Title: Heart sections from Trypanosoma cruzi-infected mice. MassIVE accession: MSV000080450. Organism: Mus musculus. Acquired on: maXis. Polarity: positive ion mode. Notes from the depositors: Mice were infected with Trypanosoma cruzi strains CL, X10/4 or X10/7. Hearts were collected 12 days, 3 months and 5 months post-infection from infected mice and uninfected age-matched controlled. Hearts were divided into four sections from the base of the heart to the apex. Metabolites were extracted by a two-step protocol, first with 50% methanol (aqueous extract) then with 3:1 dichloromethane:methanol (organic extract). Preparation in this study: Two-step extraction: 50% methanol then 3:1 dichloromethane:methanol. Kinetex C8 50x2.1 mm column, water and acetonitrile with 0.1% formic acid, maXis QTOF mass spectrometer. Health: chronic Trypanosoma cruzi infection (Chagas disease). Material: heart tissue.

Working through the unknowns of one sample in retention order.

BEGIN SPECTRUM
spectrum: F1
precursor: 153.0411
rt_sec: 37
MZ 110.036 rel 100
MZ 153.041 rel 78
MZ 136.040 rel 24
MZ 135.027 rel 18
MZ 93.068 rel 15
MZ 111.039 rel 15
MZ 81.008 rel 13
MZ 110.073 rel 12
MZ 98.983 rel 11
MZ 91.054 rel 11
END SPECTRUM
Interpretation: C5H5N4O2+; most likely C5H4N4O2 as [M+H]+. No structure assigned.

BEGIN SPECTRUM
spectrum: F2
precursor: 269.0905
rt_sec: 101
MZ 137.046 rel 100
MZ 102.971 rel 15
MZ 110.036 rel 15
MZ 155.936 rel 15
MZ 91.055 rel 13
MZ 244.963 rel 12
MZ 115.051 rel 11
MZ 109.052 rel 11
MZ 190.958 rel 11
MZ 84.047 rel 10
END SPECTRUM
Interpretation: C10H13N4O5+; most likely C10H12N4O5 as [M+H]+. No structure assigned. A better scan would help confirm this. Estimated probability 0.74.
Structure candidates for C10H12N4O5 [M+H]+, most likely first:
  Inosine, O=c1nc[nH]c2c1ncn2C1OC(CO)C(O)C1O (0.25)
  Allopurinol riboside, OCC1OC(n2ncc3c(O)ncnc32)C(O)C1O (0.07)
  other (0.68)
Annotated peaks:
  m/z 137.046 C5H5N4O+
  m/z 115.051 C4H7N2O2+
  m/z 109.052 C4H5N4+
  m/z 91.055 C7H7+

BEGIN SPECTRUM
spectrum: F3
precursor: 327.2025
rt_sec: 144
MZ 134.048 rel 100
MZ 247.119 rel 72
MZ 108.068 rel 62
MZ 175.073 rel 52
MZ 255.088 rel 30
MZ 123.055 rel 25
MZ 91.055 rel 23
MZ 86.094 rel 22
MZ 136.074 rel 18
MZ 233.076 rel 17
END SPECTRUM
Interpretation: By mass alone: 91.055 C7H7+. Possible markers: 91.055 (benzyl or tropylium).

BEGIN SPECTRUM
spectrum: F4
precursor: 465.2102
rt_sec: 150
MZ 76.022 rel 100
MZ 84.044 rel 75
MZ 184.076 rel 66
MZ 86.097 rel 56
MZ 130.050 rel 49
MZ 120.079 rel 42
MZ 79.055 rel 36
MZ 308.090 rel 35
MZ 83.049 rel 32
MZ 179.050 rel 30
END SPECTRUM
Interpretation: By mass alone: 130.050 C5H8NO3+, 86.097 C5H12N+, 84.044 C4H6NO+, 79.055 C6H7+. Possible markers: 84.044 (glutamate or glutamine fragment).

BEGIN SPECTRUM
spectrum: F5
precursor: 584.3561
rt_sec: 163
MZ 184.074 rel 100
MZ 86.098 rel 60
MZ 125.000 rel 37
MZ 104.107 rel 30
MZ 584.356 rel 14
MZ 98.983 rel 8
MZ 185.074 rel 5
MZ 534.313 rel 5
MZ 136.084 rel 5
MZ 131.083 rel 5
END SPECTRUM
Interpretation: A weak lead: PC 19:0;O2, C27H54NO10P, [M+H]+. Estimated probability 0.63.
Annotated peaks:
  m/z 584.356 precursor
  m/z 184.074 C5H15NO4P+
  m/z 125.000 C2H6O4P+
  m/z 104.107 C5H14NO+
  m/z 98.983 H4O4P+
  m/z 86.098 C5H12N+

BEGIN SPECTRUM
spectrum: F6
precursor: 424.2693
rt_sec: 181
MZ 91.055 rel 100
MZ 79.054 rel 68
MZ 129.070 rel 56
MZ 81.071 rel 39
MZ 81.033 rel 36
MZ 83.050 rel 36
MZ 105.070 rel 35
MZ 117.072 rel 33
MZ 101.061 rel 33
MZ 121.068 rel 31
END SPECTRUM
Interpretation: Tentative composition C23H38NO6+. Estimated probability 0.80.
Annotated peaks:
  m/z 129.070 C10H9+
  m/z 105.070 C8H9+
  m/z 101.061 C5H9O2+
  m/z 91.055 C7H7+
  m/z 83.050 C5H7O+
  m/z 81.071 C6H9+
  m/z 81.033 C5H5O+
  m/z 79.054 C6H7+

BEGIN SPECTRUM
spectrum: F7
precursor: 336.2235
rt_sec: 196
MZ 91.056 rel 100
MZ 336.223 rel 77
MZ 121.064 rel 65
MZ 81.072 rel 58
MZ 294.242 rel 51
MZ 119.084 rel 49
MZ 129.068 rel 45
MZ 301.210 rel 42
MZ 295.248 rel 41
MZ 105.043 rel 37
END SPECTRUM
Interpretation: Tentative composition C20H31O4+. What was isolated is the M+1 isotope of that ion.

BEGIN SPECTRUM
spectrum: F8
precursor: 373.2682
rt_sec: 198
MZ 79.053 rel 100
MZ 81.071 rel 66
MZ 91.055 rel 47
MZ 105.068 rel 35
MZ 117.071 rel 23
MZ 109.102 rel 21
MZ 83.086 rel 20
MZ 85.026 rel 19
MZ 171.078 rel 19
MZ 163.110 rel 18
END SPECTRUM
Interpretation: By mass alone: 117.071 C9H9+, 109.102 C8H13+, 91.055 C7H7+, 83.086 C6H11+, 81.071 C6H9+. Possible markers: 91.055 (benzyl or tropylium).

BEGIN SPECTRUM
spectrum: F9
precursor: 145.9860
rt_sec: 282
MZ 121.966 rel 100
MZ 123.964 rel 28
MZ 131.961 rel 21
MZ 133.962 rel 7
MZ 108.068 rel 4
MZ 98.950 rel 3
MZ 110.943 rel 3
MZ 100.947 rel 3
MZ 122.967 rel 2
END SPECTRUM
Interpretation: Reads as inorganic or metal-containing ion. Estimated probability 0.80.

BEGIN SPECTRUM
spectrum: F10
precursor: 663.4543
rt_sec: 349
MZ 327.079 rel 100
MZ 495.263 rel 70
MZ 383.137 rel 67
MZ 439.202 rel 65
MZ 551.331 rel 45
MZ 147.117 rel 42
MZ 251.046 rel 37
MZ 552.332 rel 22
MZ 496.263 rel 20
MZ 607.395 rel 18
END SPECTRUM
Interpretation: [M+H]+ of C42H63O4P; best candidate, uncertain: Tris(2,4-di-tert-butylphenyl)phosphate, CC(C)(C)c1ccc(OP(=O)(Oc2ccc(C(C)(C)C)cc2C(C)(C)C)Oc2ccc(C(C)(C)C)cc2C(C)(C)C)c(C(C)(C)C)c1. Estimated probability 0.55.
Structure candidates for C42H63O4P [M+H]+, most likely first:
  Tris(2,4-di-tert-butylphenyl)phosphate, CC(C)(C)c1ccc(OP(=O)(Oc2ccc(C(C)(C)C)cc2C(C)(C)C)Oc2ccc(C(C)(C)C)cc2C(C)(C)C)c(C(C)(C)C)c1 (0.55)
  tris(3,4-ditert-butylphenyl) phosphate, CC(C)(C)c1ccc(OP(=O)(Oc2ccc(C(C)(C)C)c(C(C)(C)C)c2)Oc2ccc(C(C)(C)C)c(C(C)(C)C)c2)cc1C(C)(C)C (0.05)
  tris[2-(2,4,4-trimethylpentan-2-yl)phenyl] phosphate, CC(C)(C)CC(C)(C)c1ccccc1OP(=O)(Oc1ccccc1C(C)(C)CC(C)(C)C)Oc1ccccc1C(C)(C)CC(C)(C)C (0.03)
  other (0.37)
Annotated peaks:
  m/z 607.395 C38H56O4P+
  m/z 551.331 C34H48O4P+
  m/z 495.263 C30H40O4P+
  m/z 439.202 C26H32O4P+
  m/z 251.046 C12H12O4P+
  m/z 147.117 C11H15+

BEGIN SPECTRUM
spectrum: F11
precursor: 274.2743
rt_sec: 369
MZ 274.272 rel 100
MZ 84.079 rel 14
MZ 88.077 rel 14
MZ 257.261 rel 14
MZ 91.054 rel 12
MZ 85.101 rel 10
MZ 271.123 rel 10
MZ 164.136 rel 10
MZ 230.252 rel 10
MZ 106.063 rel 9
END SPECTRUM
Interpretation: The ion is C16H36NO2+.
